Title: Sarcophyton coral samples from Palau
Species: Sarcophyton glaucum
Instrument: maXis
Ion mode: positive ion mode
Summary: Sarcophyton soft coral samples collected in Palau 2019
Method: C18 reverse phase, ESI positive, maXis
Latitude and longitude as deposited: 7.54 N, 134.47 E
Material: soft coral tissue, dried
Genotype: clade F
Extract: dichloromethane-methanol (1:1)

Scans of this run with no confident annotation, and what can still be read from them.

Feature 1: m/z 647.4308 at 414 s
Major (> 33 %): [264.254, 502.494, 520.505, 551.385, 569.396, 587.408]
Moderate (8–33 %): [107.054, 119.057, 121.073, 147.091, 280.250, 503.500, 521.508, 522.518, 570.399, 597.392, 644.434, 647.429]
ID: Losses from the precursor: C2H4O2 to 587.408. By mass alone: 147.091 C9H11N2+.

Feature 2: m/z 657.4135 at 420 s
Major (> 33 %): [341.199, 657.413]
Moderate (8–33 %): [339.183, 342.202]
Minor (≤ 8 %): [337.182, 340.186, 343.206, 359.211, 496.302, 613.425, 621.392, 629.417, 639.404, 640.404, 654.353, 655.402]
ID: Unassigned.

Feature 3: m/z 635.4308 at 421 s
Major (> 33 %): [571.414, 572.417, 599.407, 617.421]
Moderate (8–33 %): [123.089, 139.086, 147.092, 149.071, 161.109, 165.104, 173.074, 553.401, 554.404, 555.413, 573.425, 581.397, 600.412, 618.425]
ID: Losses from the precursor: 2 H2O to 599.407, 3 H2O to 581.397, CH2O2 + H2O to 571.414. By mass alone: 147.092 C9H11N2+.

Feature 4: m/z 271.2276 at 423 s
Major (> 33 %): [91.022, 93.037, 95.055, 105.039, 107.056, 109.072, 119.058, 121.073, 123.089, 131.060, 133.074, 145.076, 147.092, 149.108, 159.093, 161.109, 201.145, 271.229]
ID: Unassigned.

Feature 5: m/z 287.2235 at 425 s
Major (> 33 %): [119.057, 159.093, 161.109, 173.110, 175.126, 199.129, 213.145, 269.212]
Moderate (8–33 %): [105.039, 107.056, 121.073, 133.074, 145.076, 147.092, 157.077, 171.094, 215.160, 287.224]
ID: Losses from the precursor: H2O to 269.212. By mass alone: 147.092 C9H11N2+, 145.076 C9H9N2+.

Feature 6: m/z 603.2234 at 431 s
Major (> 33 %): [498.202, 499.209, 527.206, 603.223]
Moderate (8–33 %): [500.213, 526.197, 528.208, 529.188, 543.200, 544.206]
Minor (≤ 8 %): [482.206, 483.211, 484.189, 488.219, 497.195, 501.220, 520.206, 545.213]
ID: Formula candidates: C33H30F3N4O4+ (score 0.10, explains 100%). Losses from the precursor: C2H4O2 to 543.200.

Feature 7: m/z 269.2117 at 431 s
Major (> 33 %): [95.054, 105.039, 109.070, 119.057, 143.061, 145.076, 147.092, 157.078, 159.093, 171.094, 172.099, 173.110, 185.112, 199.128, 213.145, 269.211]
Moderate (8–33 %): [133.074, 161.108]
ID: Unknown.

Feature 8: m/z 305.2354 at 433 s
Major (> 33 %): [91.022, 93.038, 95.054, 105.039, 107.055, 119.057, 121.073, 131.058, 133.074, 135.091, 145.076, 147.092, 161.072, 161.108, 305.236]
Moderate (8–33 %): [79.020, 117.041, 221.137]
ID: By mass alone: 147.092 C9H11N2+.

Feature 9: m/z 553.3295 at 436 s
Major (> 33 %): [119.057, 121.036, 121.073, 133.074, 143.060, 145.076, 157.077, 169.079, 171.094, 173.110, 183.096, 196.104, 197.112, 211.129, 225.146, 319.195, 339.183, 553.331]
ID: By mass alone: 157.077 C10H9N2+, 145.076 C9H9N2+, 143.060 C9H7N2+.

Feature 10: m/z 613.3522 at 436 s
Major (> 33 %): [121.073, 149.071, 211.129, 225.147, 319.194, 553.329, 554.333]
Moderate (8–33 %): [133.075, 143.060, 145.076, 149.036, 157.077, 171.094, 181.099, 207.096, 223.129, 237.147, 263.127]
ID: Losses from the precursor: C2H4O2 to 553.329. By mass alone: 145.076 C9H9N2+.

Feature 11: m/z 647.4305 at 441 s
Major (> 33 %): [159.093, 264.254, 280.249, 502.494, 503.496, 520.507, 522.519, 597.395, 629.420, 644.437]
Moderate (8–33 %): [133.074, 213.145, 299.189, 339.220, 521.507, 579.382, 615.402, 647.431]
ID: Losses from the precursor: H2O to 629.420, CH4O to 615.402.

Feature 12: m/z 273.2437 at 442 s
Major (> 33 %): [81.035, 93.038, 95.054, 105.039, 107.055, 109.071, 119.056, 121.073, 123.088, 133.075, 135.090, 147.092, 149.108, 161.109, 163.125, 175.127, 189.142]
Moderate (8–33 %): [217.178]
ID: Unassigned.

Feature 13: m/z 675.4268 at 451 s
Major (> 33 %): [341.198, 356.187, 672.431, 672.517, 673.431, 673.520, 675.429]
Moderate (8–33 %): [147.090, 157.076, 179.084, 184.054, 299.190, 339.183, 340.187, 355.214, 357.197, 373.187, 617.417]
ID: By mass alone: 157.076 C10H9N2+.

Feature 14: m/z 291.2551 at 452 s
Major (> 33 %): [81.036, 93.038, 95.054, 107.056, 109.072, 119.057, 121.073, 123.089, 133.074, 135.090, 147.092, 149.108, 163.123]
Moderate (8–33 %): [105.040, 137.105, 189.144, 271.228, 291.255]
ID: By mass alone: 163.123 C10H15N2+, 149.108 C9H13N2+, 147.092 C9H11N2+.

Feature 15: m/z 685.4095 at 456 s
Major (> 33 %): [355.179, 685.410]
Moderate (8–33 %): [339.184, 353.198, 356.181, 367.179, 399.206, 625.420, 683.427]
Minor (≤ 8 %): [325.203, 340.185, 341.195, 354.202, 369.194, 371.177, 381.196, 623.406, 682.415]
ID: Tentative composition C41H58NaO7+. This ion alone may not settle the call.

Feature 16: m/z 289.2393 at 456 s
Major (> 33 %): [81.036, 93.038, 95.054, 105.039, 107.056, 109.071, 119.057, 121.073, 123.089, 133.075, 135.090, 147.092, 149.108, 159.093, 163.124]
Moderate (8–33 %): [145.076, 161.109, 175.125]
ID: By mass alone: 149.108 C9H13N2+, 147.092 C9H11N2+, 145.076 C9H9N2+.

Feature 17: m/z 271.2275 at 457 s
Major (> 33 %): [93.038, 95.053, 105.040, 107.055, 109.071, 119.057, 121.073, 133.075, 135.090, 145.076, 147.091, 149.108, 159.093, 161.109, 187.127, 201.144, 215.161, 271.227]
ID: No annotation.

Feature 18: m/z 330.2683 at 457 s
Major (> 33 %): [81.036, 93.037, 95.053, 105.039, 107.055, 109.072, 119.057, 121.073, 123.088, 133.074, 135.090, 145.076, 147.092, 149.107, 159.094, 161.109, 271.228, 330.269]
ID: Unassigned.

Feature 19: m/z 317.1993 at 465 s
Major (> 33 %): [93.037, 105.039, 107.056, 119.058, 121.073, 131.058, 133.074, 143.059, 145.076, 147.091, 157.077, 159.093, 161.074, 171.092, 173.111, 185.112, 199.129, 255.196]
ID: By mass alone: 171.092 C11H11N2+, 147.091 C9H11N2+, 145.076 C9H9N2+.

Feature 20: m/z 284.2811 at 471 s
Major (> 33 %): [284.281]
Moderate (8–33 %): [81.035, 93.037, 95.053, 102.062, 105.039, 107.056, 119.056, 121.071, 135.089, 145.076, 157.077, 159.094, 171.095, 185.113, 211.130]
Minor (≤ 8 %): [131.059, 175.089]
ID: No annotation.

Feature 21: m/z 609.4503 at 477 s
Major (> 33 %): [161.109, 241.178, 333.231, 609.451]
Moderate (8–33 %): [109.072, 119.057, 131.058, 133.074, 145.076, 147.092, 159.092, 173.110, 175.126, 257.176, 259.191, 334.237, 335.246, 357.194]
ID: By mass alone: 147.092 C9H11N2+, 145.076 C9H9N2+.

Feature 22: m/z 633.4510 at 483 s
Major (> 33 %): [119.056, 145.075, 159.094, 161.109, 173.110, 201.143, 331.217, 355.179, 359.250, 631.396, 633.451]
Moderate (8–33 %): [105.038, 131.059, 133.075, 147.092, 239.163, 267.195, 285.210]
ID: By mass alone: 147.092 C9H11N2+.

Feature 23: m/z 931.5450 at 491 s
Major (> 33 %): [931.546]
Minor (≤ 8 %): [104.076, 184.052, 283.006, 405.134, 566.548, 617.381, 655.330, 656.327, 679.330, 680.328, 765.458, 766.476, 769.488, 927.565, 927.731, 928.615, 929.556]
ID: Losses from the precursor: C6H10O5 to 769.488.

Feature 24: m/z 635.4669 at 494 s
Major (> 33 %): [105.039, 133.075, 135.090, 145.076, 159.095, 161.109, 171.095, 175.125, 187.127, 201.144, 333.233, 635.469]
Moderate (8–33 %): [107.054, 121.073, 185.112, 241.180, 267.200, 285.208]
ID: By mass alone: 145.076 C9H9N2+.

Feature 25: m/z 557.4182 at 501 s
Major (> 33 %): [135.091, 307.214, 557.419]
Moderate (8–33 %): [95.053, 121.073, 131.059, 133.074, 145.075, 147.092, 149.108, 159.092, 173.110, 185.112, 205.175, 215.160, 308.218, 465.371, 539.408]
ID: Losses from the precursor: H2O to 539.408. By mass alone: 149.108 C9H13N2+, 147.092 C9H11N2+, 145.075 C9H9N2+.
